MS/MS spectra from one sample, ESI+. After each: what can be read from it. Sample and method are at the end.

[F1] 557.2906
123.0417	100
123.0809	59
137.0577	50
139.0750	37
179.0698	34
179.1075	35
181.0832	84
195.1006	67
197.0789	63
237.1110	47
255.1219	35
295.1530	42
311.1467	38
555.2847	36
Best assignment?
No annotation. tR 627 s.

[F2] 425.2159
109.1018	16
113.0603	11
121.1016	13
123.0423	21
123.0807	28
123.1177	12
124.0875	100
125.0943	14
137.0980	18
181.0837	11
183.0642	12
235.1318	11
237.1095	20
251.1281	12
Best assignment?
Ion C20H34NaO8+, likely [M+Na]+ of C20H34O8; structure open. This scan alone may not settle the call. Estimated probability 0.82. tR 683 s.
Peak assignments: 235.1318 = C12H20NaO3+; 183.0642 = C7H12NaO4+; 125.0943 = C6H14NaO+; 123.1177 = C9H15+; 113.0603 = C6H9O2+; 109.1018 = C8H13+

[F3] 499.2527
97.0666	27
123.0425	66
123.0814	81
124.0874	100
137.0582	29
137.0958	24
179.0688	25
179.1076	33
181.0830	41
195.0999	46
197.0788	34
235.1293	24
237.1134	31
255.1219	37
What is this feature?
Best ion formula, uncertain: C23H40NaO10+. Estimated probability 0.56. tR 659 s.
Peak assignments: 179.1076 = C11H15O2+; 179.0688 = C8H12NaO3+; 137.0958 = C9H13O+

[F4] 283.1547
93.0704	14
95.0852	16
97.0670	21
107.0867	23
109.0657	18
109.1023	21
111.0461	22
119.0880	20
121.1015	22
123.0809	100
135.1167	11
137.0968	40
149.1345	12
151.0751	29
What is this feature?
Likely artemisinin, CC1CCC2C(C)C(=O)OC3OC4(C)CCC1C32OO4 (C15H22O5, [M+H]+). Estimated probability 0.72. tR 673 s.
Ranked candidates for C15H22O5 [M+H]+: artemisinin, CC1CCC2C(C)C(=O)OC3OC4(C)CCC1C32OO4 0.72; CC1CCC2CC(=O)OC3(C)OC4(C)CCC1C23OO4 0.05; CC1CCC23OOC(C)(O2)C2OC3(C1)C(C)C(=O)C2C 0.04; CC1COC2OC3(C)CCC4C(C)C(=O)CC1C24OO3 0.03; something else 0.16
Peak assignments: 151.0751 = C9H11O2+; 137.0968 = C9H13O+; 135.1167 = C10H15+; 109.1023 = C8H13+; 109.0657 = C7H9O+; 107.0867 = C8H11+; 95.0852 = C7H11+; 93.0704 = C7H9+

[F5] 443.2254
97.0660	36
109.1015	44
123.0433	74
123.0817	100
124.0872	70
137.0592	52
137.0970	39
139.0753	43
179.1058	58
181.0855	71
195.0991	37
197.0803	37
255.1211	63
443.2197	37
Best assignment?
Best ion formula, uncertain: C20H36NaO9+. This scan alone may not settle the call. Estimated probability 0.71. tR 636 s.
Peak assignments: 179.1058 = C9H16NaO2+; 139.0753 = C8H11O2+; 137.0970 = C9H13O+; 109.1015 = C8H13+; 97.0660 = C6H9O+

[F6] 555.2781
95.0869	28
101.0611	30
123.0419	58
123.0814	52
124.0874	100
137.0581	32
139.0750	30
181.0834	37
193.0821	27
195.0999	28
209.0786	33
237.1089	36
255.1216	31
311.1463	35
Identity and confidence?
Small ions: 101.0611 C5H9O2+, 95.0869 C7H11+. tR 681 s.

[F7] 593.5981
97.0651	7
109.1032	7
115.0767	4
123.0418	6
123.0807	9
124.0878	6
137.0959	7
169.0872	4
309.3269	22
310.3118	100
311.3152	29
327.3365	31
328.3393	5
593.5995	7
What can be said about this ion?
[M+H]+ of C38H76N2O2; probably CCCCCCCCCCCCCCCCCC(=O)NCCNC(=O)CCCCCCCCCCCCCCCCC or a near isomer. Likely class: Fatty Acyls. Estimated probability 0.71. tR 687 s.
Ranked candidates for C38H76N2O2 [M+H]+: CCCCCCCCCCCCCCCCCC(=O)NCCNC(=O)CCCCCCCCCCCCCCCCC 0.71; something else 0.29
Peak assignments: 593.5995 = C38H77N2O2+ precursor; 327.3365 = C20H43N2O+; 310.3118 = C20H40NO+; 309.3269 = C20H41N2+; 137.0959 = C9H13O+; 115.0767 = C6H11O2+; 97.0651 = C6H9O+

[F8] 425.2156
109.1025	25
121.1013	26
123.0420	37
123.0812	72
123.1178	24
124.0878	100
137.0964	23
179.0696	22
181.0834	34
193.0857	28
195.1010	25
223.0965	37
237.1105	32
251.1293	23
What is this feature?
Ion C20H34NaO8+, likely [M+Na]+ of C20H34O8; structure open. This scan alone may not settle the call. Estimated probability 0.80. tR 649 s.
Peak assignments: 251.1293 = C14H19O4+; 193.0857 = C11H13O3+; 179.0696 = C8H12NaO3+; 137.0964 = C9H13O+; 123.1178 = C9H15+; 109.1025 = C8H13+

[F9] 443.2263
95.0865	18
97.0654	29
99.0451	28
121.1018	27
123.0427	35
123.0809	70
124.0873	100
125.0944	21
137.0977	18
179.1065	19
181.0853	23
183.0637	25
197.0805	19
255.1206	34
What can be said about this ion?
Best ion formula, uncertain: C20H36NaO9+. This scan alone may not settle the call. Estimated probability 0.71. tR 667 s.
Peak assignments: 183.0637 = C7H12NaO4+; 179.1065 = C11H15O2+; 137.0977 = C9H13O+; 125.0944 = C6H14NaO+; 99.0451 = C5H7O2+; 97.0654 = C6H9O+; 95.0865 = C7H11+

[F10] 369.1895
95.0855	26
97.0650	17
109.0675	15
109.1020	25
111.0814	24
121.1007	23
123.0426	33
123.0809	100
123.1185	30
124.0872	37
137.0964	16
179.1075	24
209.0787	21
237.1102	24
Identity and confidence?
Best ion formula, uncertain: C17H30NaO7+. This ion alone may not settle the call. Estimated probability 0.65. tR 695 s.
Peak assignments: 179.1075 = C11H15O2+; 137.0964 = C9H13O+; 111.0814 = C7H11O+; 109.1020 = C8H13+; 97.0650 = C6H9O+; 95.0855 = C7H11+

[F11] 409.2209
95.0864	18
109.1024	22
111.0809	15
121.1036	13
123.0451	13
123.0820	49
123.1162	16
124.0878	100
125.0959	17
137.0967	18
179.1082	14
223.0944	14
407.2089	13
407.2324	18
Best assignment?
Small ions: 109.1024 C8H13+, 95.0864 C7H11+. tR 674 s.

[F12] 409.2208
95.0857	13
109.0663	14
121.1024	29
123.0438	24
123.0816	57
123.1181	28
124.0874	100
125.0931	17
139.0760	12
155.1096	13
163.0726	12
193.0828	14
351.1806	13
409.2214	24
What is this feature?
Best ion formula, uncertain: C20H34NaO7+. This spectrum alone may not be enough to confirm it. Estimated probability 0.54. tR 696 s.
Peak assignments: 409.2214 = C20H34NaO7+ precursor; 139.0760 = C8H11O2+; 123.1181 = C9H15+; 109.0663 = C7H9O+; 95.0857 = C7H11+

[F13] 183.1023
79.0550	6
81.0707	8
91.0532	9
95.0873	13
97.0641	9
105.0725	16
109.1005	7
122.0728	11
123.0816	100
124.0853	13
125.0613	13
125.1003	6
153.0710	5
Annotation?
Composition C10H15O3+; not identified further. This scan alone may not settle the call. Estimated probability 0.92. tR 632 s.
Peak assignments: 125.0613 = C7H9O2+ (C3H6O lost); 122.0728 = C8H10O+•; 81.0707 = C6H9+; 79.0550 = C6H7+

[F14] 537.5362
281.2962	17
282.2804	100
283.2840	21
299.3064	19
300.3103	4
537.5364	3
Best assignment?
Tentatively N-[2-(hexadecanoylamino)ethyl]hexadecanamide, CCCCCCCCCCCCCCCC(=O)NCCNC(=O)CCCCCCCCCCCCCCC or a related isomer (C34H68N2O2, [M+H]+). Likely class: Fatty Acyls. Estimated probability 0.68. tR 709 s.
Ranked candidates for C34H68N2O2 [M+H]+: N-[2-(hexadecanoylamino)ethyl]hexadecanamide, CCCCCCCCCCCCCCCC(=O)NCCNC(=O)CCCCCCCCCCCCCCC 0.68; something else 0.32
Peak assignments: 537.5364 = C34H69N2O2+ precursor; 299.3064 = C18H39N2O+; 282.2804 = C18H36NO+; 281.2962 = C18H37N2+

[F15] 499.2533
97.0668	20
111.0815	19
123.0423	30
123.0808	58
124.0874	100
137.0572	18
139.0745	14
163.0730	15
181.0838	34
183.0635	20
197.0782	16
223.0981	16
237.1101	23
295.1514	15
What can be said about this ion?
Best ion formula, uncertain: C23H40NaO10+. Estimated probability 0.56. tR 694 s.
Peak assignments: 295.1514 = C14H24NaO5+; 223.0981 = C12H15O4+; 183.0635 = C7H12NaO4+; 163.0730 = C8H12NaO2+; 139.0745 = C6H12NaO2+; 111.0815 = C7H11O+

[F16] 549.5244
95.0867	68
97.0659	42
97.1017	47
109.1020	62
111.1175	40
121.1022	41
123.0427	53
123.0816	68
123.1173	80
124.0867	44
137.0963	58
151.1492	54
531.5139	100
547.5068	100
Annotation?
Losses from the precursor: H2O to 531.5139. Small ions: 151.1492 C11H19+, 124.0867 C6H10N3+, 123.1173 C9H15+, 111.1175 C8H15+, 109.1020 C8H13+, 97.1017 C7H13+, 97.0659 C6H9O+, 95.0867 C7H11+. tR 656 s.

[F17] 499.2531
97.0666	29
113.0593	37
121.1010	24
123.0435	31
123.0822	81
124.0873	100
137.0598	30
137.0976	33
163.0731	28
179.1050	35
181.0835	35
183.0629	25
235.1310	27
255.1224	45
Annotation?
Best ion formula, uncertain: C23H40NaO10+. Estimated probability 0.56. tR 695 s.
Peak assignments: 235.1310 = C12H20NaO3+; 183.0629 = C7H12NaO4+; 179.1050 = C9H16NaO2+; 163.0731 = C8H12NaO2+; 137.0976 = C9H13O+; 113.0593 = C6H9O2+

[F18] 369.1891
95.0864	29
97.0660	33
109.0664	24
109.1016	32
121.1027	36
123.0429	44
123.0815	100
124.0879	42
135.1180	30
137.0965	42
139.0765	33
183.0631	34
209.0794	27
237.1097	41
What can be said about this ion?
Best ion formula, uncertain: C17H30NaO7+. This ion alone may not settle the call. Estimated probability 0.72. tR 650 s.
Peak assignments: 183.0631 = C7H12NaO4+; 139.0765 = C8H11O2+; 137.0965 = C9H13O+; 135.1180 = C10H15+; 109.1016 = C8H13+; 97.0660 = C6H9O+; 95.0864 = C7H11+

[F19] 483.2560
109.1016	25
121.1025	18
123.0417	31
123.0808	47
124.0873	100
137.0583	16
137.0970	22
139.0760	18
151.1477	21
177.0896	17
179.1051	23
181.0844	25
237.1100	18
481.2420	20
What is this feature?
Small ions: 137.0970 C9H13O+, 109.1016 C8H13+. tR 649 s.

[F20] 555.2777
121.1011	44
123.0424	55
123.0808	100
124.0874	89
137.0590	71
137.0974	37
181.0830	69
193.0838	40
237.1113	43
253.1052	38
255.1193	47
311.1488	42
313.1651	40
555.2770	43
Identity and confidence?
Small ions: 137.0974 C9H13O+. tR 645 s.

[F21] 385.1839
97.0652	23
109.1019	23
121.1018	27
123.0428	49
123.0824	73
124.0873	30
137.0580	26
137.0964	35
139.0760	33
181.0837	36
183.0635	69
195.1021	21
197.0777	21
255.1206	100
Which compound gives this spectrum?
Small ions: 109.1019 C8H13+. tR 644 s.

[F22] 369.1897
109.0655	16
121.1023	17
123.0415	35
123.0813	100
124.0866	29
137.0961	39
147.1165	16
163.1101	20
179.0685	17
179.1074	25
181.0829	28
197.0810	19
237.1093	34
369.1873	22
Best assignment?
Best ion formula, uncertain: C17H30NaO7+. This ion alone may not settle the call. Estimated probability 0.72. tR 706 s.
Peak assignments: 369.1873 = C17H30NaO7+ precursor; 179.1074 = C11H15O2+; 179.0685 = C8H12NaO3+; 163.1101 = C9H16NaO+; 137.0961 = C9H13O+; 109.0655 = C7H9O+

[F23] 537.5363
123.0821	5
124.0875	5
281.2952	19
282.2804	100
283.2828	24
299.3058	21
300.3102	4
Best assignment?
Tentatively N-[2-(hexadecanoylamino)ethyl]hexadecanamide, CCCCCCCCCCCCCCCC(=O)NCCNC(=O)CCCCCCCCCCCCCCC or a related isomer (C34H68N2O2, [M+H]+). Likely class: Fatty Acyls. Estimated probability 0.66. tR 704 s.
Ranked candidates for C34H68N2O2 [M+H]+: N-[2-(hexadecanoylamino)ethyl]hexadecanamide, CCCCCCCCCCCCCCCC(=O)NCCNC(=O)CCCCCCCCCCCCCCC 0.66; something else 0.34
Peak assignments: 299.3058 = C18H39N2O+; 282.2804 = C18H36NO+; 281.2952 = C18H37N2+

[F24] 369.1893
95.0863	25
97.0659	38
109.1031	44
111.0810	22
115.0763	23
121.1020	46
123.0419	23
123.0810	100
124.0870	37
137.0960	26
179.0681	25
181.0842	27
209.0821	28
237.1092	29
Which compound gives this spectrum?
Best ion formula, uncertain: C17H30NaO7+. This ion alone may not settle the call. Estimated probability 0.73. tR 657 s.
Peak assignments: 179.0681 = C8H12NaO3+; 137.0960 = C9H13O+; 115.0763 = C6H11O2+; 111.0810 = C7H11O+; 97.0659 = C6H9O+; 95.0863 = C7H11+

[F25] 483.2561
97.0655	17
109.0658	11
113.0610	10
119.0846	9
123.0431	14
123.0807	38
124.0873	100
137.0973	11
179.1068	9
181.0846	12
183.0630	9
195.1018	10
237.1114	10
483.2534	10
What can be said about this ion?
Ranked ion formulas (unconfirmed): C23H40NaO9+, score 0.09. Small ions: 137.0973 C9H13O+, 113.0610 C6H9O2+, 109.0658 C7H9O+, 97.0655 C6H9O+. tR 683 s.

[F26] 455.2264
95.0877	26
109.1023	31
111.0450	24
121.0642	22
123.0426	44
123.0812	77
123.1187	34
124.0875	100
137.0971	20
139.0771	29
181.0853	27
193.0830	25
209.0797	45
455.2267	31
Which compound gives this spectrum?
Small ions: 137.0971 C9H13O+, 111.0450 C6H7O2+, 109.1023 C8H13+. tR 674 s.

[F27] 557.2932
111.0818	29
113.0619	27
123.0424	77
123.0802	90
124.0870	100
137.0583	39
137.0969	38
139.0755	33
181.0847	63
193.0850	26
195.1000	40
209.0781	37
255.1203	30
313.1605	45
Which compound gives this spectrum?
Small ions: 137.0969 C9H13O+, 124.0870 C6H10N3+, 111.0818 C7H11O+. tR 676 s.

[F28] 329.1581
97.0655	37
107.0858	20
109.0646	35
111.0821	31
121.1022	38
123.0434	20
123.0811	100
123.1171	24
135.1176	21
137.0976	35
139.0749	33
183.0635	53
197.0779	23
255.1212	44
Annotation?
Small ions: 137.0976 C9H13O+, 135.1176 C10H15+, 123.1171 C9H15+, 107.0858 C8H11+, 97.0655 C6H9O+. tR 660 s.

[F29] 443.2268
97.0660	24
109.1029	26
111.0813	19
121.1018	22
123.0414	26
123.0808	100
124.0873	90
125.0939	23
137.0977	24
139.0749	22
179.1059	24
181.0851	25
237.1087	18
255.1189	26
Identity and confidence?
Small ions: 137.0977 C9H13O+, 124.0873 C6H10N3+, 111.0813 C7H11O+, 97.0660 C6H9O+. tR 700 s.

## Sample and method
Species named by the depositors: Homo sapiens
Mass spectrometer: maXis
Preparation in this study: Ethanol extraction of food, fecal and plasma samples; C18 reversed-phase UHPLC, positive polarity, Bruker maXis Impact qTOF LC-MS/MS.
Extract: ethanol
Method: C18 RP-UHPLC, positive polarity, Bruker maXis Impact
Data set: CIAO C18-LC-MS/MS Positive Polarity
MassIVE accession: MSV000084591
